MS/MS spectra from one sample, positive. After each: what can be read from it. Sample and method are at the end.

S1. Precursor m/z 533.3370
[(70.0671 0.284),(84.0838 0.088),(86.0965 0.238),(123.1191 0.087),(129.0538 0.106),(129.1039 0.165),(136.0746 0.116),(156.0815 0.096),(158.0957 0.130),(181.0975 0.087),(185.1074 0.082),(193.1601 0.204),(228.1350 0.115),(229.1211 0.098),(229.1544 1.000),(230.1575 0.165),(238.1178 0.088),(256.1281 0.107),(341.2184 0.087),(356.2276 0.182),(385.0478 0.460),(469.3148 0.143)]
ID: By mass alone: 158.0957 C11H12N+, 156.0815 C11H10N+, 86.0965 C5H12N+. Often a marker: 86.0965 (leucine or isoleucine immonium); isomers are possible. Observed at 232 s.

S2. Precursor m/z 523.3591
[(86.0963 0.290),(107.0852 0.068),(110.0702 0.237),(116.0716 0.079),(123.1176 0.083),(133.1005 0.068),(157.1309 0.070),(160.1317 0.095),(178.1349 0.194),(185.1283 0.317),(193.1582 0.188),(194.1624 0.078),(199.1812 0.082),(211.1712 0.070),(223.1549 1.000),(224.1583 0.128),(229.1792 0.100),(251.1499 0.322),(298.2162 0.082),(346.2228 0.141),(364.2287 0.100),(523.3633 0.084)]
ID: By mass alone: 133.1005 C10H13+, 123.1176 C9H15+, 110.0702 C5H8N3+, 107.0852 C8H11+, 86.0963 C5H12N+. Often a marker: 110.0702 (histidine immonium), 86.0963 (leucine or isoleucine immonium); isomers are possible. Observed at 232 s.

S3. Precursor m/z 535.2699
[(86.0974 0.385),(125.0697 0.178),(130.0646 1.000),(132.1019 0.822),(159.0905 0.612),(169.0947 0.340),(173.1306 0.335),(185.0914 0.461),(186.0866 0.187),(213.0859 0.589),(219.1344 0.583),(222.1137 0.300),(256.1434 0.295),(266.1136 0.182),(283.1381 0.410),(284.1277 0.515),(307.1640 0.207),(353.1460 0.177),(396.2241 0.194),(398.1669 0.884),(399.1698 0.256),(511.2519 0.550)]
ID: By mass alone: 132.1019 C6H14NO2+, 130.0646 C9H8N+. Often a marker: 130.0646 (indole methylene); isomers are possible. Observed at 240 s.

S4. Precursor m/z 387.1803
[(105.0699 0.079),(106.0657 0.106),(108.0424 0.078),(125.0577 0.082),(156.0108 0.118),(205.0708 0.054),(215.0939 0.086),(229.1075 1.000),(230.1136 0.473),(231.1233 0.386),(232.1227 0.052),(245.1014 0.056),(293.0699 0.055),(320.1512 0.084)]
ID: By mass alone: 106.0657 C7H8N+, 105.0699 C8H9+. Observed at 321 s.

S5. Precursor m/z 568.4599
[(102.0907 0.117) = C5H12NO+,(123.1174 0.163) = C9H15+,(133.0861 0.055),(311.2934 0.254) = C20H39O2+,(312.2998 0.061),(368.3526 1.000) = C23H46NO2+,(369.3554 0.301),(568.4599 0.254) = C33H62NO6+ (precursor)]
ID: Ion C33H62NO6+, likely [M+H]+ of C33H61NO6; structure open. Confidence 0.88. Observed at 481 s.
Structure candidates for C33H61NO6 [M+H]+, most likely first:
  CCCCCCCCCCCCCCCCCC(=O)OCCN1C(C)(C)CC(OC(=O)CCC(=O)O)CC1(C)C (in silico), p=0.22
  something else, p=0.78

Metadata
Source given for the study: food metagenome
MS platform: maXis
Sample metadata: method: C18 reverse phase, positive ESI, maXis Impact HD; extract: methanol; strain: apple variety Ribston Pippen; material: supernatant from fermenting juice; time: day 12 of fermentation; latitude and longitude as deposited: 33.07 N, 116.59 W
Title: GFOP - Food - Plate1-26;28
Repository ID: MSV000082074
